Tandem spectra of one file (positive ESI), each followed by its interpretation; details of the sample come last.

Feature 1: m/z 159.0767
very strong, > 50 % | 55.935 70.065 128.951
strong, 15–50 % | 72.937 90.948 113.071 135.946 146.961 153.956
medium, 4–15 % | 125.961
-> Reads as inorganic or metal-containing ion. Retention time: 1.2 min.

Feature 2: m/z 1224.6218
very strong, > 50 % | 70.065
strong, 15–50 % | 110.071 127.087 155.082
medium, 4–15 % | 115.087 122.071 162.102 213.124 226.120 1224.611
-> Low-mass fragments fit 162.102 C9H12N3+, 155.082 C7H11N2O2+, 127.087 C6H11N2O+, 122.071 C6H8N3+, 115.087 C5H11N2O+, 110.071 C5H8N3+, 70.065 C4H8N+. Often a marker: 110.071 (histidine immonium), 70.065 (proline immonium); isomers are possible. Retention time: 3.0 min.

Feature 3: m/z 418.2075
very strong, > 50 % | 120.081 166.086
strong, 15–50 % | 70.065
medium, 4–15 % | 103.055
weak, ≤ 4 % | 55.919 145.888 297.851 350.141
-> Candidate ion formulas, none certain: C19H32NO9+ (77% of fragment height). Under C19H32NO9+: assigned ions: 166.086 C9H12NO2+, 103.055 C8H7+. Retention time: 1.5 min.

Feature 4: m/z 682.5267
very strong, > 50 % | 70.065 [C4H8N+]
strong, 15–50 % | 127.087 [C6H11N2O+] 155.081 [C7H11N2O2+]
medium, 4–15 % | 71.068 84.081 [C5H10N+] 98.060 [C5H8NO+] 115.087 [C5H11N2O+] 126.055 [C6H8NO2+] 129.102 [C6H13N2O+]
weak, ≤ 4 % | 195.113
-> Tentative composition C40H68N5O4+. Retention time: 3.2 min.

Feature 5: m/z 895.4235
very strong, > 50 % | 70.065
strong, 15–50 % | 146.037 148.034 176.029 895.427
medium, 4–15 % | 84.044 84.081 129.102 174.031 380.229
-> Low-mass fragments fit 129.102 C6H13N2O+, 84.081 C5H10N+, 84.044 C4H6NO+, 70.065 C4H8N+. Often a marker: 70.065 (proline immonium); isomers are possible. Retention time: 3.5 min.

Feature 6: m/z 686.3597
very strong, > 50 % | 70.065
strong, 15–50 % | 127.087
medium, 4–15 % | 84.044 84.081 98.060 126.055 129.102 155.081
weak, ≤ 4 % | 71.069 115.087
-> Low-mass fragments fit 155.081 C7H11N2O2+, 129.102 C6H13N2O+, 127.087 C6H11N2O+, 126.055 C6H8NO2+, 98.060 C5H8NO+, 84.081 C5H10N+, 84.044 C4H6NO+, 70.065 C4H8N+. Often a marker: 70.065 (proline immonium); isomers are possible. Candidate ion formulas, none certain: C43H48N3O5+ (90% of fragment height). Retention time: 3.1 min.

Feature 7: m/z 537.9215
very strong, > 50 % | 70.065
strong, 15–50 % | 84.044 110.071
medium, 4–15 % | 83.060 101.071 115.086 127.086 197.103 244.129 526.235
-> Low-mass fragments fit 127.086 C6H11N2O+, 115.086 C5H11N2O+, 110.071 C5H8N3+, 101.071 C4H9N2O+, 84.044 C4H6NO+, 83.060 C4H7N2+, 70.065 C4H8N+. Often a marker: 110.071 (histidine immonium), 84.044 (glutamate or glutamine fragment), 70.065 (proline immonium); isomers are possible. Retention time: 2.8 min.

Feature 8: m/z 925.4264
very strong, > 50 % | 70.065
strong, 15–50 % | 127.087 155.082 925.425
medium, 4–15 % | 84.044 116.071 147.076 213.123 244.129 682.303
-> Low-mass fragments fit 155.082 C7H11N2O2+, 147.076 C5H11N2O3+, 127.087 C6H11N2O+, 116.071 C5H10NO2+, 84.044 C4H6NO+, 70.065 C4H8N+. Often a marker: 70.065 (proline immonium); isomers are possible. Retention time: 3.5 min.

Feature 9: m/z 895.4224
very strong, > 50 % | 70.065 [C4H8N+]
strong, 15–50 % | 127.086 [C6H11N2O+] 155.080 [C5H9N5O+•] 895.420 [precursor]
medium, 4–15 % | 84.044 [C4H6NO+] 115.086 [C5H11N2O+] 244.127 305.158 578.356 786.293
-> Tentative composition C37H59N12O14+. Retention time: 2.1 min.

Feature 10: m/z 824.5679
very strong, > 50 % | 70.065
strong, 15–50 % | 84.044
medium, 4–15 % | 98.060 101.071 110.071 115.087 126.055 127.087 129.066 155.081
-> Low-mass fragments fit 155.081 C7H11N2O2+, 129.066 C5H9N2O2+, 127.087 C6H11N2O+, 115.087 C5H11N2O+, 110.071 C5H8N3+, 101.071 C4H9N2O+, 98.060 C5H8NO+, 84.044 C4H6NO+, 70.065 C4H8N+. Often a marker: 84.044 (glutamate or glutamine fragment), 70.065 (proline immonium); isomers are possible. Retention time: 3.5 min.

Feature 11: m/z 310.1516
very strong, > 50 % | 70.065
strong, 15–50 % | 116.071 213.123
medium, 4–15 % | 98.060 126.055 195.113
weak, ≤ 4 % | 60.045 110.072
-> Low-mass fragments fit 126.055 C6H8NO2+, 116.071 C5H10NO2+, 98.060 C5H8NO+, 70.065 C4H8N+. Often a marker: 70.065 (proline immonium); isomers are possible. Retention time: 1.3 min.

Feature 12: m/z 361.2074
very strong, > 50 % | 70.065 [C4H8N+]
medium, 4–15 % | 84.081 [C5H10N+] 85.028 [C4H5O2+] 98.060 [C5H8NO+] 126.055 [C6H8NO2+] 127.039 [C6H7O3+] 129.103 [C6H13N2O+] 145.050 [C6H9O4+] 244.129 [C10H18N3O4+] 312.179 [C14H24N4O4+•]
-> Tentative composition C15H29N4O6+. A better scan would help confirm this. Retention time: 1.2 min.

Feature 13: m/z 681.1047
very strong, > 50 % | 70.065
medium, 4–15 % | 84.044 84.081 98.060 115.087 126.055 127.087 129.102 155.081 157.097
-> Low-mass fragments fit 155.081 C7H11N2O2+, 129.102 C6H13N2O+, 127.087 C6H11N2O+, 126.055 C6H8NO2+, 98.060 C5H8NO+, 84.081 C5H10N+, 84.044 C4H6NO+, 70.065 C4H8N+. Often a marker: 70.065 (proline immonium); isomers are possible. Retention time: 3.3 min.

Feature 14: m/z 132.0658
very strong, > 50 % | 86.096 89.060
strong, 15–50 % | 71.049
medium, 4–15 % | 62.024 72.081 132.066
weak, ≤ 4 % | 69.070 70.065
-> Tentative composition C5H10NO3+. The call may need more than this one scan. Much of the strong signal is not assigned to this ion. Retention time: 1.3 min.

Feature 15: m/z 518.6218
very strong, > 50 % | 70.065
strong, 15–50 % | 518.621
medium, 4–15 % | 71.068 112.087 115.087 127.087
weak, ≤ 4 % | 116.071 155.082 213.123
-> Low-mass fragments fit 127.087 C6H11N2O+, 115.087 C5H11N2O+, 112.087 C5H10N3+, 70.065 C4H8N+. Often a marker: 70.065 (proline immonium); isomers are possible. Retention time: 3.1 min.

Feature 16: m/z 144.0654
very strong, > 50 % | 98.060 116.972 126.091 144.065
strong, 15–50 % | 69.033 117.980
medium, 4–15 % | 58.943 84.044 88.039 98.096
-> C6H10NO3+; most likely C6H9NO3 as [M+H]+. No structure assigned. Much of the strong signal is not assigned to this ion. Retention time: 2.1 min.

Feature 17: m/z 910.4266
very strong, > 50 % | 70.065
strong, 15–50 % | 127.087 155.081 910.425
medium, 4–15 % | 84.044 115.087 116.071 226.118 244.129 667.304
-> Low-mass fragments fit 155.081 C7H11N2O2+, 127.087 C6H11N2O+, 115.087 C5H11N2O+, 84.044 C4H6NO+, 70.065 C4H8N+. Often a marker: 70.065 (proline immonium); isomers are possible. Retention time: 3.2 min.

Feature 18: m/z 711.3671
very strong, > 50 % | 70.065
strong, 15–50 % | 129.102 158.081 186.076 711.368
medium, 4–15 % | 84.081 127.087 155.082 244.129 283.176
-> Low-mass fragments fit 158.081 C7H12NO3+, 155.082 C7H11N2O2+, 129.102 C6H13N2O+, 127.087 C6H11N2O+, 84.081 C5H10N+, 70.065 C4H8N+. Often a marker: 70.065 (proline immonium); isomers are possible. Retention time: 3.0 min.

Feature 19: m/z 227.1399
very strong, > 50 % | 70.065 [C4H8N+]
strong, 15–50 % | 84.045 [C4H6NO+] 112.040 [C5H6NO2+] 116.071 [C5H10NO2+] 130.087 [C6H12NO2+ (loss of C5H7NO)] 227.140 [precursor]
medium, 4–15 % | 95.013 [C5H3O2+] 156.102 [C8H14NO2+ (loss of C3H5NO)] 181.098 [C9H13N2O2+ (loss of C2H6O)] 210.076
-> C11H19N2O3+; most likely C11H18N2O3 as [M+H]+. No structure assigned. Class: Carboxylic acids and derivatives. Retention time: 2.4 min.

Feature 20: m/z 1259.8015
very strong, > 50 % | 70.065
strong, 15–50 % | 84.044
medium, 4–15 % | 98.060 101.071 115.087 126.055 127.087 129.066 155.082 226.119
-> Low-mass fragments fit 155.082 C7H11N2O2+, 129.066 C5H9N2O2+, 127.087 C6H11N2O+, 126.055 C6H8NO2+, 115.087 C5H11N2O+, 101.071 C4H9N2O+, 98.060 C5H8NO+, 84.044 C4H6NO+, 70.065 C4H8N+. Often a marker: 84.044 (glutamate or glutamine fragment), 70.065 (proline immonium); isomers are possible. Retention time: 3.3 min.

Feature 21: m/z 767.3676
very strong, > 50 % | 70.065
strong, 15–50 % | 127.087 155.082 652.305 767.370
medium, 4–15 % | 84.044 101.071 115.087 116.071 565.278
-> Low-mass fragments fit 155.082 C7H11N2O2+, 127.087 C6H11N2O+, 116.071 C5H10NO2+, 115.087 C5H11N2O+, 101.071 C4H9N2O+, 84.044 C4H6NO+, 70.065 C4H8N+. Often a marker: 70.065 (proline immonium); isomers are possible. Retention time: 2.8 min.

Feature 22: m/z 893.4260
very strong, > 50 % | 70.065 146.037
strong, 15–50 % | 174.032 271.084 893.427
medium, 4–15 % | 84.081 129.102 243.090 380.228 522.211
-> Low-mass fragments fit 129.102 C6H13N2O+, 84.081 C5H10N+, 70.065 C4H8N+. Often a marker: 70.065 (proline immonium); isomers are possible. Retention time: 3.5 min.

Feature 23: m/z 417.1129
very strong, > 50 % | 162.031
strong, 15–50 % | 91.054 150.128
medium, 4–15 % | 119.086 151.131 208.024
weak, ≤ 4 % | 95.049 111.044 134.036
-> Low-mass fragments fit 150.128 C10H16N+, 119.086 C9H11+, 91.054 C7H7+. Often a marker: 91.054 (benzyl or tropylium); isomers are possible. Retention time: 3.5 min.

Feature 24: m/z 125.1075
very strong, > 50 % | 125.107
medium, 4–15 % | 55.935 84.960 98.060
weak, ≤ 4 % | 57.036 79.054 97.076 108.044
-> Composition C7H13N2+; not identified further. Possibly formed in the source. Retention time: 2.9 min.

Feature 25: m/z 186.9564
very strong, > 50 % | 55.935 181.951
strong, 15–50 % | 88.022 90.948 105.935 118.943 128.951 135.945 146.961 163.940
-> Reads as inorganic or metal-containing ion. Retention time: 1.7 min.

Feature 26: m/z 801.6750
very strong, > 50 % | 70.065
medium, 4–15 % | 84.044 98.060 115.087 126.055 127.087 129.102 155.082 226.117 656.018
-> Low-mass fragments fit 155.082 C7H11N2O2+, 129.102 C6H13N2O+, 127.087 C6H11N2O+, 126.055 C6H8NO2+, 115.087 C5H11N2O+, 98.060 C5H8NO+, 84.044 C4H6NO+, 70.065 C4H8N+. Often a marker: 70.065 (proline immonium); isomers are possible. Retention time: 3.5 min.

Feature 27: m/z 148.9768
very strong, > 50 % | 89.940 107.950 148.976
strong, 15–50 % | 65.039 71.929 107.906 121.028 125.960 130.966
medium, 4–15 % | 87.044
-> Reads as inorganic or metal-containing ion. Retention time: 2.0 min.

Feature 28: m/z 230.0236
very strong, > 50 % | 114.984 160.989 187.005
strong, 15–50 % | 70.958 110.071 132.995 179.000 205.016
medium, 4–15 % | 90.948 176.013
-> Candidate ion formulas, none certain: C7H8N3O4S+ (73% of fragment height). If right, neutral C7H7N3O4S, [M+H]+. Under C7H8N3O4S+: fragments: 176.013 C4H6N3O3S+, 160.989 C5H5O4S+, 132.995 C4H5O3S+, 114.984 C4H3O2S+, 110.071 C5H8N3+. Retention time: 1.1 min.

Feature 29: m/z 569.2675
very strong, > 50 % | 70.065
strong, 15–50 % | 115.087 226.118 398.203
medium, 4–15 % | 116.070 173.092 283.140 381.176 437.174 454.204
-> Low-mass fragments fit 116.070 C5H10NO2+, 115.087 C5H11N2O+, 70.065 C4H8N+. Often a marker: 70.065 (proline immonium); isomers are possible. Candidate ion formulas, none certain: C22H41N4O13+ (75% of fragment height). Retention time: 1.7 min.

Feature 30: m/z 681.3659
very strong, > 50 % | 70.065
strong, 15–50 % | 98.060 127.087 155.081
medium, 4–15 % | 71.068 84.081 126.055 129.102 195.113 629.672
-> Low-mass fragments fit 155.081 C7H11N2O2+, 129.102 C6H13N2O+, 127.087 C6H11N2O+, 126.055 C6H8NO2+, 98.060 C5H8NO+, 70.065 C4H8N+. Often a marker: 70.065 (proline immonium); isomers are possible. Retention time: 3.2 min.

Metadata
Source: Homo sapiens
MS platform: Q Exactive
Run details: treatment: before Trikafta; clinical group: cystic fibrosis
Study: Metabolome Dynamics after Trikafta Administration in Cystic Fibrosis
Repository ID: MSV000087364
